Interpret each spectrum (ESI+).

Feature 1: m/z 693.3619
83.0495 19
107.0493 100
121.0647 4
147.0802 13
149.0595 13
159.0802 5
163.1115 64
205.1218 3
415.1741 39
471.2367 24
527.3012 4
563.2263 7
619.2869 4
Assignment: By mass alone: 83.0495 C5H7O+. Candidate ion formulas, none certain: C38H54NaO10+ (100% of fragment height). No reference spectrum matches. Elutes at 571 s.

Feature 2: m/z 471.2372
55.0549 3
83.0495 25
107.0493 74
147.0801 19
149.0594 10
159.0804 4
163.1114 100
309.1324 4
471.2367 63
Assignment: Ion formula C27H35O7+; adduct and structure open. A better scan would help confirm this. Estimated probability 0.95. Elutes at 571 s.
Peak assignments: 471.2367: precursor | 309.1324: C16H21O6+ | 163.1114: C11H15O+ | 149.0594: C9H9O2+ | 147.0801: C10H11O+ | 107.0493: C7H7O+ | 83.0495: C5H7O+

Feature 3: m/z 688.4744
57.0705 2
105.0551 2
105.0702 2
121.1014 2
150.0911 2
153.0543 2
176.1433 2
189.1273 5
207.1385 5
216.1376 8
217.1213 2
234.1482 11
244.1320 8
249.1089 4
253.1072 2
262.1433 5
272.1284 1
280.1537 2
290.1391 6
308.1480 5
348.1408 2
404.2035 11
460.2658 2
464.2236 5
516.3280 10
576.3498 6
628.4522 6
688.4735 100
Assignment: Precursor loses C2H4O2 to 628.4522. By mass alone: 121.1014 C9H13+, 105.0702 C8H9+, 105.0551 C4H9O3+, 57.0705 C4H9+. No confident formula. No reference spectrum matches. Elutes at 572 s.

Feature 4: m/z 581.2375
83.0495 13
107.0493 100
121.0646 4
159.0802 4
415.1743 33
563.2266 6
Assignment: Likely formula C32H36O10 ([M+H]+, ion C32H37O10+). Estimated probability 0.88. Elutes at 572 s.
Peak assignments: 563.2266: C32H35O9+ | 415.1743: C23H27O7+ | 107.0493: C7H7O+ | 83.0495: C5H7O+
Possible structures for C32H36O10 [M+H]+ (probability): 0.21 O=C(CCc1ccc(O)cc1)OCC(CO)(COC(=O)CCc1ccc(O)cc1)COC(=O)CCc1ccc(O)cc1 (in silico) | 0.79 other

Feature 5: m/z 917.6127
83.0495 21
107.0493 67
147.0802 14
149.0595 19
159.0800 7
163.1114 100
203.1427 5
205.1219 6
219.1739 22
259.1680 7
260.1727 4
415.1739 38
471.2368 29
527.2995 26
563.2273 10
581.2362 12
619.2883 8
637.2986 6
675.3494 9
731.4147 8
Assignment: Likely CC(C)(C)c1cc(CCC(=O)OCC(CO)(COC(=O)CCc2cc(C(C)(C)C)c(O)c(C(C)(C)C)c2)COC(=O)CCc2cc(C(C)(C)C)c(O)c(C(C)(C)C)c2)cc(C(C)(C)C)c1O (C56H84O10, [M+H]+). Estimated probability 0.76. Elutes at 572 s.
Peak assignments: 731.4147: C44H59O9+ | 637.2986: C36H45O10+ | 619.2883: C36H43O9+ | 581.2362: C32H37O10+ | 563.2273: C32H35O9+ | 527.2995: C31H43O7+ | 471.2368: C27H35O7+ | 415.1739: C23H27O7+ | 219.1739: C15H23O+ from *Cc1cc(C(C)(C)C)c(O)c(C(C)(C)C)c1 | 205.1219: C13H17O2+ | 203.1427: C14H19O+ | 163.1114: C11H15O+ | 159.0800: C11H11O+ | 149.0595: C9H9O2+ | 147.0802: C10H11O+ | 107.0493: C7H7O+ hydroxybenzyl | 83.0495: C5H7O+
Possible structures for C56H84O10 [M+H]+ (probability): 0.76 CC(C)(C)c1cc(CCC(=O)OCC(CO)(COC(=O)CCc2cc(C(C)(C)C)c(O)c(C(C)(C)C)c2)COC(=O)CCc2cc(C(C)(C)C)c(O)c(C(C)(C)C)c2)cc(C(C)(C)C)c1O | 0.24 other

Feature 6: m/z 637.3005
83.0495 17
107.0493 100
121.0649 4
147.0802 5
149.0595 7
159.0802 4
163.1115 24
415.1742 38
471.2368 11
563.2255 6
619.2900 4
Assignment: Candidate ion formulas, none certain: C36H45O10+ (97% of fragment height). The first would be C36H44O10 as [M+H]+. If C36H45O10+: fragment formulas: 619.2900 C36H43O9+, 563.2255 C32H35O9+, 471.2368 C27H35O7+, 415.1742 C23H27O7+, 163.1115 C11H15O+, 159.0802 C11H11O+, 149.0595 C9H9O2+, 147.0802 C10H11O+, 121.0649 C8H9O+, 107.0493 C7H7O+, 83.0495 C5H7O+. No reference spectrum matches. Elutes at 572 s.

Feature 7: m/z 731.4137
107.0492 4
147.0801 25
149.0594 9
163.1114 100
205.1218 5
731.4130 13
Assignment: Candidate ion formulas, none certain: C44H59O9+ (96% of fragment height); C37H64O12P+ (100% of fragment height); C42H60NaO9+ (100% of fragment height). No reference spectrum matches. Elutes at 573 s.

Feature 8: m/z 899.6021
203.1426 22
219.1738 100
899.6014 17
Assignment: Best ion formula, uncertain: C56H83O9+. This ion alone may not settle the call. Estimated probability 0.83. Elutes at 573 s.
Peak assignments: 899.6014: precursor | 219.1738: C15H23O+ | 203.1426: C14H19O+

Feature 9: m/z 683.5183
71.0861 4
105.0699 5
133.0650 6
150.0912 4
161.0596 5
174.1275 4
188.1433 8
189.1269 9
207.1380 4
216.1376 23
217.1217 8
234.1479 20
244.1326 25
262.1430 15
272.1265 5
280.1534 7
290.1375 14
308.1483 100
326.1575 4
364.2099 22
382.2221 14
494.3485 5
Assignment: Best ion formula, uncertain: C38H71N2O8+. Estimated probability 0.58. Elutes at 574 s.
Peak assignments: 494.3485: C28H48NO6+ | 382.2221: C20H32NO6+ | 308.1483: C16H22NO5+ | 280.1534: C15H22NO4+ | 262.1430: C15H20NO3+ | 244.1326: C15H18NO2+ | 217.1217: C14H17O2+ | 216.1376: C14H18NO+ | 189.1269: C13H17O+ | 188.1433: C13H18N+ | 174.1275: C12H16N+ | 161.0596: C10H9O2+ | 150.0912: C9H12NO+ | 133.0650: C9H9O+ | 105.0699: C8H9+ | 71.0861: C5H11+

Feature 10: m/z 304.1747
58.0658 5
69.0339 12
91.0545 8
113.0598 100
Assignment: Likely C=C(C)C(=O)OCCOCCOCCOC(=O)C(=C)C (C14H22O6, [M+NH4]+). Likely class: Carboxylic acids and derivatives. Estimated probability 0.75. Elutes at 575 s.
Peak assignments: 113.0598: C6H9O2+ from *CCOC(=O)C(=C)C | 91.0545: C7H7+ | 69.0339: C4H5O+ from *C(=O)C(=C)C
Possible structures for C14H22O6 [M+NH4]+ (probability): 0.75 C=C(C)C(=O)OCCOCCOCCOC(=O)C(=C)C | 0.25 other

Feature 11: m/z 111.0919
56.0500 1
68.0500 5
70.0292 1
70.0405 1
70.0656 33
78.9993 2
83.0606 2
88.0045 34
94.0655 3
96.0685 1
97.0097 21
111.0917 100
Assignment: Ion formula C6H11N2+; adduct and structure open. Elutes at 575 s.

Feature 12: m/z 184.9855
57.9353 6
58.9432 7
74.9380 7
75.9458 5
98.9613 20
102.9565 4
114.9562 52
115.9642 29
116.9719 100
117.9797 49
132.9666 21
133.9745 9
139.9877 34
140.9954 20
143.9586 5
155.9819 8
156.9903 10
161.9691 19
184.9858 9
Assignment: Likely inorganic or metal-containing ion. Estimated probability 0.80. Elutes at 575 s.

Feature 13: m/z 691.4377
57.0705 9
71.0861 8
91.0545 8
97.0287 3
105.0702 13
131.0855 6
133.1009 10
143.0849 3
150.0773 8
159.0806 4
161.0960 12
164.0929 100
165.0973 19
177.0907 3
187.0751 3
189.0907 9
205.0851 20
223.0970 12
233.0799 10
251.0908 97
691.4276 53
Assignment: By mass alone: 133.1009 C10H13+, 131.0855 C10H11+, 105.0702 C8H9+, 91.0545 C7H7+, 71.0861 C5H11+, 57.0705 C4H9+. No confident formula. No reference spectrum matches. Elutes at 576 s.

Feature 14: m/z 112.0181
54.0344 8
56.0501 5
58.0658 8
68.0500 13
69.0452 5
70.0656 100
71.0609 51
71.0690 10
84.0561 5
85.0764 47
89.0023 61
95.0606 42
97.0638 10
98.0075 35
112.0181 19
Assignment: No confident formula. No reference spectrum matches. Elutes at 577 s.

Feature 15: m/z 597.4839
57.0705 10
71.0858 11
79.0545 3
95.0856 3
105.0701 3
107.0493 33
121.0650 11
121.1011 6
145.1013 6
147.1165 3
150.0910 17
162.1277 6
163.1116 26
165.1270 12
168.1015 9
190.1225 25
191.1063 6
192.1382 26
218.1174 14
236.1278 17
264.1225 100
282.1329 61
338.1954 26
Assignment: By mass alone: 162.1277 C11H16N+, 145.1013 C11H13+, 121.1011 C9H13+, 121.0650 C8H9O+, 107.0493 C7H7O+, 71.0858 C5H11+, 57.0705 C4H9+. Candidate ion formulas, none certain: C34H65N2O6+ (94% of fragment height). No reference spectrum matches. Elutes at 579 s.

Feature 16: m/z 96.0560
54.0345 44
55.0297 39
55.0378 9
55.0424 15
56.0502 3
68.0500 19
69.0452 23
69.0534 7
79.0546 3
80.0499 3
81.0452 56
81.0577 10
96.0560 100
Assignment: Best ion formula, uncertain: C4H6N3+. Estimated probability 0.70. Elutes at 579 s.
Peak assignments: 96.0560: precursor | 69.0452: C3H5N2+ | 56.0502: C3H6N+ | 55.0297: C2H3N2+ | 54.0345: C3H4N+
Possible structures for C4H5N3 [M+H]+ (probability): 0.14 2-aminopyrimidine, Nc1ncccn1 | 0.86 other

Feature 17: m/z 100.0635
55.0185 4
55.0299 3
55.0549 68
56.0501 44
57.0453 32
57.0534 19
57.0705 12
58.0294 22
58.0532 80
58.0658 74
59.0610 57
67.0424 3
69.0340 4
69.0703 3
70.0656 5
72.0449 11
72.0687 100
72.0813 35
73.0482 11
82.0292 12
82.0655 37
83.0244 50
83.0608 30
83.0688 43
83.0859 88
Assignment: Precursor loses CO to 72.0687, C2H2O to 58.0532. By mass alone: 83.0608 C4H7N2+, 72.0449 C3H6NO+, 59.0610 C2H7N2+, 58.0658 C3H8N+, 58.0294 C2H4NO+, 57.0453 C2H5N2+, 56.0501 C3H6N+, 55.0549 C4H7+. No confident formula. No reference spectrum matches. Elutes at 581 s.

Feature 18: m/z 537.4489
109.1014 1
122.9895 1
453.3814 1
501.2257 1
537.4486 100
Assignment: Ion formula C31H62NaO5+; adduct and structure open. This ion alone may not settle the call. Elutes at 582 s.

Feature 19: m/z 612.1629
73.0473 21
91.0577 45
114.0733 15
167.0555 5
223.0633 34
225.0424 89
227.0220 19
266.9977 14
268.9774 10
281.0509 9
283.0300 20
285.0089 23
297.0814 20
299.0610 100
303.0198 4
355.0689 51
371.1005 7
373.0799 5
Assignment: Likely siloxane background ion. Estimated probability 0.95. Elutes at 582 s.

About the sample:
Acquired on: Q Exactive Plus
Preparation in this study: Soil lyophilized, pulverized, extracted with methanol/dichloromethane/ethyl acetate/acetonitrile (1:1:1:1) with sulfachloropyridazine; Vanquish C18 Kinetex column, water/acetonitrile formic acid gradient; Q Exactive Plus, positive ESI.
State: AL
Extract: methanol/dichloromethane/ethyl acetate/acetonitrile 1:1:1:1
Setting: city: Ardmore
Material: backyard soil
Method: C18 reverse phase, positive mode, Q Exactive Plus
Project: Universtiy of Oklahoma USA soils 2019
Tags: soil, citizen science
